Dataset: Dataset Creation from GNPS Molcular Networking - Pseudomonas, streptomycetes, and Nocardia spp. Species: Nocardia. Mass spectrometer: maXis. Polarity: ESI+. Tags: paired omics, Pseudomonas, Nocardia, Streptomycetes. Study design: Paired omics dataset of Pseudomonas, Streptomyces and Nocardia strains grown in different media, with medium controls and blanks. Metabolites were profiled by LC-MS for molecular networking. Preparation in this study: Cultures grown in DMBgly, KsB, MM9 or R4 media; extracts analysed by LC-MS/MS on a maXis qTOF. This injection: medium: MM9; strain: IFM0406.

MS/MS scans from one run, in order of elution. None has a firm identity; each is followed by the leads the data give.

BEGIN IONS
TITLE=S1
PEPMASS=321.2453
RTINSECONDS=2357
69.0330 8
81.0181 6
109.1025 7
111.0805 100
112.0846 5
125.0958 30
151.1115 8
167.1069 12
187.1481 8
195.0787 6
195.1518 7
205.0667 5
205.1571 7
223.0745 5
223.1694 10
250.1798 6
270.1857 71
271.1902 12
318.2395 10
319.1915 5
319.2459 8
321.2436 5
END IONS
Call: Likely formula C20H32O3 ([M+H]+, ion C20H33O3+).
Peak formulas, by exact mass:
- 69.0330 = C4H5O+
- 111.0805 = C7H11O+
- 125.0958 = C8H13O+
- 151.1115 = C10H15O+
- 167.1069 = C10H15O2+
- 187.1481 = C14H19+
- 223.1694 = C14H23O2+
- 321.2436 = C20H33O3+ (precursor)

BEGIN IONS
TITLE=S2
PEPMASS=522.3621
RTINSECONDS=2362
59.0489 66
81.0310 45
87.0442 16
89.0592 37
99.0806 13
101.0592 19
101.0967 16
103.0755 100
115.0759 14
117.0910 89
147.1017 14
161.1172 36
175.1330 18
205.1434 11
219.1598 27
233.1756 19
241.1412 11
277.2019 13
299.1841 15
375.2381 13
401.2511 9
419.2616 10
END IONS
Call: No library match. Formula: undetermined. Low-mass fragments fit 101.0967 C6H13O+, 89.0592 C4H9O2+, 87.0442 C4H7O2+, 59.0489 C3H7O+. Possible markers: 89.0592 (polyethylene glycol unit).

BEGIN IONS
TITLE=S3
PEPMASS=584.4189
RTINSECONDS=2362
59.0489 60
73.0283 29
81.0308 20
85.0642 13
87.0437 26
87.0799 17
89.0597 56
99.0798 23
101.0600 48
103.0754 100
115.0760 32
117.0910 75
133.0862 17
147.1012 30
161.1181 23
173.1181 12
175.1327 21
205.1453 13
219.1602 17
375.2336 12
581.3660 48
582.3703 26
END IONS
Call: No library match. Formula candidates: C32H58NO8+ (85% of fragment height). Low-mass fragments fit 161.1181 C8H17O3+, 115.0760 C6H11O2+, 89.0597 C4H9O2+, 87.0437 C4H7O2+, 73.0283 C3H5O2+, 59.0489 C3H7O+. Possible markers: 89.0597 (polyethylene glycol unit).

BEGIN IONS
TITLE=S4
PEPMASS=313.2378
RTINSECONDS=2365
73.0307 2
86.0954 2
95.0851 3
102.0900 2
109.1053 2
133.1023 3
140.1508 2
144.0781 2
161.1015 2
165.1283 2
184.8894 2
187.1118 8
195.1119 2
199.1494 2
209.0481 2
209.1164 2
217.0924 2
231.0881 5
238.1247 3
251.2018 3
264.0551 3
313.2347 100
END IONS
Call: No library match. Formula: undetermined. Low-mass fragments fit 165.1283 C11H17O+, 95.0851 C7H11+, 86.0954 C5H12N+. Possible markers: 86.0954 (leucine or isoleucine immonium).

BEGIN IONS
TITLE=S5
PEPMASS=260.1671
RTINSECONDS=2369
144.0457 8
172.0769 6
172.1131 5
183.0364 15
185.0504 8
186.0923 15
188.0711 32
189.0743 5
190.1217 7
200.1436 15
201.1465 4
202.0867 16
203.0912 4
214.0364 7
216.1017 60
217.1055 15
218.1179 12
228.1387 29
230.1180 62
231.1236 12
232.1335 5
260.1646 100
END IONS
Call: Likely formula C16H21NO2 ([M+H]+, ion C16H22NO2+).
Peak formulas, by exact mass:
- 172.0769 = C11H10NO+
- 172.1131 = C12H14N+
- 186.0923 = C12H12NO+
- 188.0711 = C11H10NO2+
- 190.1217 = C12H16NO+
- 200.1436 = C14H18N+
- 202.0867 = C12H12NO2+
- 216.1017 = C13H14NO2+
- 218.1179 = C13H16NO2+
- 228.1387 = C15H18NO+
- 230.1180 = C14H16NO2+
- 232.1335 = C14H18NO2+
- 260.1646 = C16H22NO2+ (precursor)

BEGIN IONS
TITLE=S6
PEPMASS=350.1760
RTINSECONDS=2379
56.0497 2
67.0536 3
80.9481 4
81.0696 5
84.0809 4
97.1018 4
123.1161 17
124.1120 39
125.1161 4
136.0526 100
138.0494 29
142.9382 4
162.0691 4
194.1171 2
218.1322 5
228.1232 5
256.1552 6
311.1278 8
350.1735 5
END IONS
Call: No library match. Formula: undetermined. Low-mass fragments fit 124.1120 C8H14N+, 81.0696 C6H9+.

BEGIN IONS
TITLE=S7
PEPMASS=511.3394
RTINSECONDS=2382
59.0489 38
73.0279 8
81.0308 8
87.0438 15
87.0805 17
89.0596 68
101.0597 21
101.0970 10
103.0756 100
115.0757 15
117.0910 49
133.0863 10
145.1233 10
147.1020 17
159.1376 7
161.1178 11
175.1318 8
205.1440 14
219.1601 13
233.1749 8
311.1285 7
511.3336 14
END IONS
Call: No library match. Formula: undetermined. Low-mass fragments fit 161.1178 C8H17O3+, 145.1233 C8H17O2+, 101.0970 C6H13O+, 89.0596 C4H9O2+, 87.0438 C4H7O2+, 73.0279 C3H5O2+, 59.0489 C3H7O+. Possible markers: 89.0596 (polyethylene glycol unit).

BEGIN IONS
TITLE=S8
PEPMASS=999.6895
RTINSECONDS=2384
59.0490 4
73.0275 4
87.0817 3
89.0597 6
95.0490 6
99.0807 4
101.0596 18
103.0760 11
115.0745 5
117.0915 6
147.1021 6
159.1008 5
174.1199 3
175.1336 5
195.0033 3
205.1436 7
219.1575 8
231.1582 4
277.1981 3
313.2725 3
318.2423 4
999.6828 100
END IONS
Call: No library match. Formula: undetermined. Low-mass fragments fit 103.0760 C5H11O2+, 89.0597 C4H9O2+, 87.0817 C5H11O+, 73.0275 C3H5O2+, 59.0490 C3H7O+. Possible markers: 89.0597 (polyethylene glycol unit).

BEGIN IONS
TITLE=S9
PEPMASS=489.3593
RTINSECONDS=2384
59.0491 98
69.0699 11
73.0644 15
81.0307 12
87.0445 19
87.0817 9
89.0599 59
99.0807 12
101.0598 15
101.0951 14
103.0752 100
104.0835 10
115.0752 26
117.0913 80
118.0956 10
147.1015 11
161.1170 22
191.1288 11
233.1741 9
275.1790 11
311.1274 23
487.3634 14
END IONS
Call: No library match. Formula candidates: C30H49O5+ (81% of fragment height). Low-mass fragments fit 89.0599 C4H9O2+, 87.0445 C4H7O2+, 69.0699 C5H9+, 59.0491 C3H7O+. Possible markers: 89.0599 (polyethylene glycol unit).

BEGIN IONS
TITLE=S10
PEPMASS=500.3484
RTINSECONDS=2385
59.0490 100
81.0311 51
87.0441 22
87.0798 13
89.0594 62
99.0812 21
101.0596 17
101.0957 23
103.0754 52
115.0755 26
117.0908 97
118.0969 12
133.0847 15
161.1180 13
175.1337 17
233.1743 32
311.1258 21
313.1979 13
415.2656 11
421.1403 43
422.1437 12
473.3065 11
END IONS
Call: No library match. Formula: undetermined. Low-mass fragments fit 161.1180 C8H17O3+, 99.0812 C6H11O+, 89.0594 C4H9O2+, 87.0441 C4H7O2+, 59.0490 C3H7O+. Possible markers: 89.0594 (polyethylene glycol unit).

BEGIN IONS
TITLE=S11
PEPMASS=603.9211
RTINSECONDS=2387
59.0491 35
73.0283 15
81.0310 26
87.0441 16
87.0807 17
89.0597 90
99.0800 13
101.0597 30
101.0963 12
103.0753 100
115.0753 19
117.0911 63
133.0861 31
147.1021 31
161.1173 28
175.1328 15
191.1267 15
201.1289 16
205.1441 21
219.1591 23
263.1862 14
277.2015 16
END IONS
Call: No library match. Formula: undetermined. Low-mass fragments fit 147.1021 C7H15O3+, 89.0597 C4H9O2+, 87.0441 C4H7O2+, 73.0283 C3H5O2+, 59.0491 C3H7O+. Possible markers: 89.0597 (polyethylene glycol unit).

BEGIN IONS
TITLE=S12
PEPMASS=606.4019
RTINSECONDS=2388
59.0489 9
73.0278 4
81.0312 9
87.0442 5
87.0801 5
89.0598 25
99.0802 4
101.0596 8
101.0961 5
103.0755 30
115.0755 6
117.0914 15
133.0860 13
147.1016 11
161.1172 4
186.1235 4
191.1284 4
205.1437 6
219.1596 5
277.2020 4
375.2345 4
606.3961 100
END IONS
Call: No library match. Formula: undetermined. Low-mass fragments fit 89.0598 C4H9O2+, 87.0442 C4H7O2+, 73.0278 C3H5O2+, 59.0489 C3H7O+. Possible markers: 89.0598 (polyethylene glycol unit).

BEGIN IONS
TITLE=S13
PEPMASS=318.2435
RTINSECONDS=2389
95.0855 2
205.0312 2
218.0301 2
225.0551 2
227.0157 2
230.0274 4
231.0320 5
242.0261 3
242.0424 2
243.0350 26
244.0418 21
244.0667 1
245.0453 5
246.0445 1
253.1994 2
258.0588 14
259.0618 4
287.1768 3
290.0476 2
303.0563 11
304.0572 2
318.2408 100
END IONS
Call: The ion is C18H33NNaO2+. Another ion of the same compound would help confirm this.

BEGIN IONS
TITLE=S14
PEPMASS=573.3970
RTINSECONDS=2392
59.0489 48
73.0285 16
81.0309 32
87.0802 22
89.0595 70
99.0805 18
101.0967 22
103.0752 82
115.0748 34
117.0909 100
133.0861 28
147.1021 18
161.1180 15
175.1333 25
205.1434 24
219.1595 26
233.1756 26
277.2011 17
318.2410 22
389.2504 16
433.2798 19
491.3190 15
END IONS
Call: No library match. Formula: undetermined. Low-mass fragments fit 161.1180 C8H17O3+, 101.0967 C6H13O+, 89.0595 C4H9O2+, 73.0285 C3H5O2+, 59.0489 C3H7O+. Possible markers: 89.0595 (polyethylene glycol unit).

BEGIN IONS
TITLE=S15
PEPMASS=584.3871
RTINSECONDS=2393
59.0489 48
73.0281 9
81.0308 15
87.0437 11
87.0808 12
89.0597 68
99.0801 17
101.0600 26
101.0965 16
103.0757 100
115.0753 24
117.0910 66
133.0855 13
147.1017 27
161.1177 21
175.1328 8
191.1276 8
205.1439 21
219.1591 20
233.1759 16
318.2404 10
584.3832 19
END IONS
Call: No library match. Formula candidates: C31H54NO9+ (96% of fragment height). Low-mass fragments fit 89.0597 C4H9O2+, 87.0437 C4H7O2+, 73.0281 C3H5O2+, 59.0489 C3H7O+. Possible markers: 89.0597 (polyethylene glycol unit).

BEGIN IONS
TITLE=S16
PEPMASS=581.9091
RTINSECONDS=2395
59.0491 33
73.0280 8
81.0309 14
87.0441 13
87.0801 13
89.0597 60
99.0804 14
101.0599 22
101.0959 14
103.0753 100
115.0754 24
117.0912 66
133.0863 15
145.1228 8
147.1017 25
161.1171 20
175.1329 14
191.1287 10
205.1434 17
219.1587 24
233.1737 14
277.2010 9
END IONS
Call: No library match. Formula: undetermined. Low-mass fragments fit 89.0597 C4H9O2+, 87.0441 C4H7O2+, 73.0280 C3H5O2+, 59.0491 C3H7O+. Possible markers: 89.0597 (polyethylene glycol unit).

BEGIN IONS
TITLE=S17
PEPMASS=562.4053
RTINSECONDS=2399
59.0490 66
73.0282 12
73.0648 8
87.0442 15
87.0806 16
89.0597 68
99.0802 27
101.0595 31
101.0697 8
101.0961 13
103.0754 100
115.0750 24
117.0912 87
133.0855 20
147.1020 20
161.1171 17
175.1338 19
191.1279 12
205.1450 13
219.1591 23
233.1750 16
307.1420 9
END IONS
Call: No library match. Formula: undetermined. Low-mass fragments fit 89.0597 C4H9O2+, 87.0442 C4H7O2+, 73.0282 C3H5O2+, 59.0490 C3H7O+. Possible markers: 89.0597 (polyethylene glycol unit).

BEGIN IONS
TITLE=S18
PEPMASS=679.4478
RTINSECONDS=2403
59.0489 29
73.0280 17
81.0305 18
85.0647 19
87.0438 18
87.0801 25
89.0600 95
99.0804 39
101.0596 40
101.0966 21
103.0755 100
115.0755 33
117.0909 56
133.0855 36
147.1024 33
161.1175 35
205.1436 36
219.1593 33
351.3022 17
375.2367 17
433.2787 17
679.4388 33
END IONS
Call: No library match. Formula candidates: C38H63O10+ (93% of fragment height). Low-mass fragments fit 147.1024 C7H15O3+, 101.0966 C6H13O+, 89.0600 C4H9O2+, 87.0438 C4H7O2+, 73.0280 C3H5O2+, 59.0489 C3H7O+. Possible markers: 89.0600 (polyethylene glycol unit).

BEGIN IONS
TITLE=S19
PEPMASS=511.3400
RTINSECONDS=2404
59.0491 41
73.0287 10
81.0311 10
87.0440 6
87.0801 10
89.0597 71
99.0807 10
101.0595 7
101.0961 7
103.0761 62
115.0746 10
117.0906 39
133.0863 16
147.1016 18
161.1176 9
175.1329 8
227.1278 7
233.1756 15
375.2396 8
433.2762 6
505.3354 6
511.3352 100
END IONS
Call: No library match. Formula: undetermined. Low-mass fragments fit 103.0761 C5H11O2+, 89.0597 C4H9O2+, 87.0440 C4H7O2+, 73.0287 C3H5O2+, 59.0491 C3H7O+. Possible markers: 89.0597 (polyethylene glycol unit).

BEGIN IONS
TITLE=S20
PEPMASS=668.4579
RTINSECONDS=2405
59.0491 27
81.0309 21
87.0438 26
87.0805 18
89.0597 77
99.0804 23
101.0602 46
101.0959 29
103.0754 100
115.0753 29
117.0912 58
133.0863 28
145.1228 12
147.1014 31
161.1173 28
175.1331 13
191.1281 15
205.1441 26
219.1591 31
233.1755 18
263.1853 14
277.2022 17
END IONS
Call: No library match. Formula: undetermined. Low-mass fragments fit 89.0597 C4H9O2+, 87.0438 C4H7O2+, 59.0491 C3H7O+. Possible markers: 89.0597 (polyethylene glycol unit).

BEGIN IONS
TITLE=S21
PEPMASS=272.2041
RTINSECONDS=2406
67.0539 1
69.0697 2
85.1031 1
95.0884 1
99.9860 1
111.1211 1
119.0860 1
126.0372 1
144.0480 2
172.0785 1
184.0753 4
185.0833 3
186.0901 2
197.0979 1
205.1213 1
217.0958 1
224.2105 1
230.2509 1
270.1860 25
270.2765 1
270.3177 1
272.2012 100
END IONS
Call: Best ion formula, uncertain: C18H26NO+.

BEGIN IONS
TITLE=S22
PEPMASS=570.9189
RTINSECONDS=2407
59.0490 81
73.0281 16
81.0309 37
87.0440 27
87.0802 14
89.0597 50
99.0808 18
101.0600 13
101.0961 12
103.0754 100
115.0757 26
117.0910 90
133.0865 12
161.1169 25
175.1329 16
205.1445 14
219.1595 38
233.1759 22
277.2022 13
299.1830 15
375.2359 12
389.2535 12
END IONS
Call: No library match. Formula: undetermined. Low-mass fragments fit 133.0865 C6H13O3+, 89.0597 C4H9O2+, 87.0440 C4H7O2+, 73.0281 C3H5O2+, 59.0490 C3H7O+. Possible markers: 89.0597 (polyethylene glycol unit).
